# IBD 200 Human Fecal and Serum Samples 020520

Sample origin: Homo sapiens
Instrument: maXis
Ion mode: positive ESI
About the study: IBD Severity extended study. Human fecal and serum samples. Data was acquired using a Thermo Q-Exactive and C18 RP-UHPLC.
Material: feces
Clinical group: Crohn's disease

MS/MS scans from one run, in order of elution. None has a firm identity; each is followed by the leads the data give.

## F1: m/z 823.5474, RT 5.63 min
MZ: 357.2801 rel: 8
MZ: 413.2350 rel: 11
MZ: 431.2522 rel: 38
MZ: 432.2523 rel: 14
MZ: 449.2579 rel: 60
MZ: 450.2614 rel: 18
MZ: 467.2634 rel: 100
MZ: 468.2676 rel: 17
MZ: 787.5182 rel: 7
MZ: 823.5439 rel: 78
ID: Best ion formula, uncertain: C48H80KO8+. Another ion of the same compound would help confirm this.
Fragment ions: 823.5439: precursor | 787.5182: C48H76KO6+ loss of 2 H2O | 467.2634: C25H39O8+

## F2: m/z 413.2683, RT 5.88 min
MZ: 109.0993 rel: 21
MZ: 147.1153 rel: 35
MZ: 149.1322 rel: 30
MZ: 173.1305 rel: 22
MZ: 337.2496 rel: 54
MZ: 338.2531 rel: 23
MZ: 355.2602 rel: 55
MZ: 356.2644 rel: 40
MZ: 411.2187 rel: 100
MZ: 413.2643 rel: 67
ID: The ion is C24H38NaO4+.
Fragment ions: 413.2643: precursor | 173.1305: C13H17+ | 149.1322: C11H17+ | 147.1153: C11H15+

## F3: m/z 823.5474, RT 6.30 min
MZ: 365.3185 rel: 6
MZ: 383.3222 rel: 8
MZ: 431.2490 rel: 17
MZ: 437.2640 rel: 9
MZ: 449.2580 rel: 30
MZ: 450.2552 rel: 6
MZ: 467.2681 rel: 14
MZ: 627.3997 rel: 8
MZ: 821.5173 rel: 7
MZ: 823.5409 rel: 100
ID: Best ion formula, uncertain: C48H80KO8+. Another ion of the same compound would help confirm this.
Fragment ions: 823.5409: precursor | 627.3997: C36H60KO6+ | 383.3222: C27H43O+ | 365.3185: C27H41+

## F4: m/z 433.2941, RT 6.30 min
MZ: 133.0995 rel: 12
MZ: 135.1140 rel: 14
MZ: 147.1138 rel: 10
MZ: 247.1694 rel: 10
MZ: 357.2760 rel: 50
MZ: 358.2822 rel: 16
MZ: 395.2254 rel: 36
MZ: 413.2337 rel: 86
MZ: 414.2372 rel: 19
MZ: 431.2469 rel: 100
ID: The ion is C24H42NaO5+. Another ion of the same compound would help confirm this. Much of the strong signal is not assigned to this ion.

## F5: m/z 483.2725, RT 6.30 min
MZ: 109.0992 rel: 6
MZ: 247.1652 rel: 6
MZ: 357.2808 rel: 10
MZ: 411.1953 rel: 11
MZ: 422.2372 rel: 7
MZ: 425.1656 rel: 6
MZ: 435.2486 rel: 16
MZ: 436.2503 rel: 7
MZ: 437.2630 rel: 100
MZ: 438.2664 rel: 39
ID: Precursor loses CH2O2 to 437.2630. Formula candidates: C24H39N2O8+, score 0.44. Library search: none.

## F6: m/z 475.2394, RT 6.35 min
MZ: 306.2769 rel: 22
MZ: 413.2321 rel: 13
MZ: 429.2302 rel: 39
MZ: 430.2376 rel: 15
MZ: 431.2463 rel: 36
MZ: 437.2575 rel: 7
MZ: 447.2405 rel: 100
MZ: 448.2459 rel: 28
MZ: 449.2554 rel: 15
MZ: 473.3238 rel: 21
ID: Precursor loses CO to 447.2405, CO2 to 431.2463, CH2O2 to 429.2302. Formula candidates: C24H35N4O4S+, score 0.10. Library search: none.

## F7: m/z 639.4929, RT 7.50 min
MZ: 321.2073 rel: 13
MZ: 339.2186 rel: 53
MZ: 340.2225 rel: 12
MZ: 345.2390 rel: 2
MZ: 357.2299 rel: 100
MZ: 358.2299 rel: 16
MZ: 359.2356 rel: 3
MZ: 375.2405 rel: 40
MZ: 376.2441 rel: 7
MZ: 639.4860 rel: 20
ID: Best ion formula, uncertain: C36H67N2O7+. This spectrum alone may not be enough to confirm it.
Structure candidates for C36H66N2O7 [M+H]+, most likely first: 0.16 CC(C)CCCCCCCC=CCCC(=O)OC(CCCCCCCCCCC(C)C)CC(=O)NCC(=O)NC(CO)C(=O)O | 0.06 CCCCCC=CCCCCCCCC(=O)OC(CCCCCCCC)CCCCCCC(=O)NCC(=O)NC(CO)C(=O)O | 0.78 something else
Fragment ions: 639.4860: precursor | 375.2405: C18H35N2O6+

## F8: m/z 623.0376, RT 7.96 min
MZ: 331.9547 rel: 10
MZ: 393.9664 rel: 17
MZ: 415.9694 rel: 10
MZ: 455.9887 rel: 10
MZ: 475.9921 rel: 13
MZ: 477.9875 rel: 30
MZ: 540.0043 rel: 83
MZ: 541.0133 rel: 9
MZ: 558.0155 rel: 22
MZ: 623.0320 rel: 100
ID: Likely inorganic or metal-containing ion. This scan alone may not settle the call.

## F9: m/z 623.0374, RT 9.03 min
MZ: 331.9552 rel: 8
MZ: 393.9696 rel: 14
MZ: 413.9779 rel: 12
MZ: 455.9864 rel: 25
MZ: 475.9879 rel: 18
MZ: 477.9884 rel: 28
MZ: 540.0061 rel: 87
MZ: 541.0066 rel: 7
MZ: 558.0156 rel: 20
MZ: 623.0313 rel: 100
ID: Likely inorganic or metal-containing ion. This scan alone may not settle the call.

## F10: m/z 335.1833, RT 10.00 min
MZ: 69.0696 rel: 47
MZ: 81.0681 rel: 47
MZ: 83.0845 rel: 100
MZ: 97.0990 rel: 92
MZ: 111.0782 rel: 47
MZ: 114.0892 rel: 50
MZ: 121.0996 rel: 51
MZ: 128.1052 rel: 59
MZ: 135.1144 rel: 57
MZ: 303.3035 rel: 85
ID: Small ions: 97.0990 C7H13+, 83.0845 C6H11+, 69.0696 C5H9+. No confident formula. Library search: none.

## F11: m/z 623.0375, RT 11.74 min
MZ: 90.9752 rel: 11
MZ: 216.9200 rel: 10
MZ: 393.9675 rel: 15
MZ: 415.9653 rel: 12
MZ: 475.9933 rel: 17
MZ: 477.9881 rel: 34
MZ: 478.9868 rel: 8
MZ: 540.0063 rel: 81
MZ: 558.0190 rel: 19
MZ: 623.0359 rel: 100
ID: Likely inorganic or metal-containing ion. This scan alone may not settle the call.

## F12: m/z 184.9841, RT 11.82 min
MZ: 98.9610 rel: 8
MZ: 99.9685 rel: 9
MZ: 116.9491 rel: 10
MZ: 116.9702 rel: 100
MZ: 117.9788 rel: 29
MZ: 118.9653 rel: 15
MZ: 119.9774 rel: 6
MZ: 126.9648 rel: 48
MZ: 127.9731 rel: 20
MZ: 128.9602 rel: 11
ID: Likely inorganic or metal-containing ion.

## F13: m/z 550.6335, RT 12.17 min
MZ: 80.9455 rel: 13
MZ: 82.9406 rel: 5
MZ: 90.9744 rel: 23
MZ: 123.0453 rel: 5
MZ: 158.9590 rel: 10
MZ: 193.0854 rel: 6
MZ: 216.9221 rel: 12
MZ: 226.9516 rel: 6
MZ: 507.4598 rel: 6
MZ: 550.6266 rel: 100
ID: Likely inorganic or metal-containing ion.

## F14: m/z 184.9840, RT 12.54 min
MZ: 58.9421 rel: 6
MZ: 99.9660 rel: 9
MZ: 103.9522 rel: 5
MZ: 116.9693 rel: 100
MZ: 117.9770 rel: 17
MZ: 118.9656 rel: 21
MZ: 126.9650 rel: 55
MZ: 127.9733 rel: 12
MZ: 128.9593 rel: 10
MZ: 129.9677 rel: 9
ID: Likely inorganic or metal-containing ion.

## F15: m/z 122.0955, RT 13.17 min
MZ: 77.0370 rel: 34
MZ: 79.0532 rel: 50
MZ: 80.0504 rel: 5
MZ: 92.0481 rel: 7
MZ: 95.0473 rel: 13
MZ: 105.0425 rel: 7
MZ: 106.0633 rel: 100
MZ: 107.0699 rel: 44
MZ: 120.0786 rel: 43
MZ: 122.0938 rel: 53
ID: Likely formula C8H11N ([M+H]+, ion C8H12N+).
Structure candidates for C8H11N [M+H]+, most likely first: 0.21 2,4,6-Trimethylpyridine, Cc1cc(C)nc(C)c1 | 0.04 3,5-Xylidine, Cc1cc(C)cc(N)c1 | 0.03 2,3-Xylidine, Cc1cccc(N)c1C | 0.03 2,4-Dimethylaniline, Cc1ccc(N)c(C)c1 | 0.69 something else
Fragment ions: 122.0938: precursor | 106.0633: C7H8N+ loss of CH4 | 92.0481: C6H6N+ loss of C2H6 | 80.0504: C5H6N+ loss of C3H6 | 79.0532: C6H7+ loss of C2H5N | 77.0370: C6H5+ loss of C2H7N

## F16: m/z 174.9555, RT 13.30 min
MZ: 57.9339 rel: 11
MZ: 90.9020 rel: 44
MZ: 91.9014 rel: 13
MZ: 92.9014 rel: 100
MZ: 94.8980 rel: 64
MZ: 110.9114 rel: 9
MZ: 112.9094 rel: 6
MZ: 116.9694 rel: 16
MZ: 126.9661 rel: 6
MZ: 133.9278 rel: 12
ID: Likely inorganic or metal-containing ion.

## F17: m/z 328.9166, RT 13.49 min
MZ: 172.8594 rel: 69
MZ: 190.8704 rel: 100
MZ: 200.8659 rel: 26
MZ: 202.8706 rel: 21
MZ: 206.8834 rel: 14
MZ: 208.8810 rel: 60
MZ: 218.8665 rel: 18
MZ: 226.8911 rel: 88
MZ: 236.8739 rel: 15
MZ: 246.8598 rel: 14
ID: Likely inorganic or metal-containing ion.

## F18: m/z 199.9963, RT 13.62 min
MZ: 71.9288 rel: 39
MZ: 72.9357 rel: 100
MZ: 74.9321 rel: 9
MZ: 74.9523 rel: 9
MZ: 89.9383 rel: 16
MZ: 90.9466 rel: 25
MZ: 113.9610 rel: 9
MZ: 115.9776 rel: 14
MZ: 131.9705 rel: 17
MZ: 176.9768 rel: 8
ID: Likely inorganic or metal-containing ion.
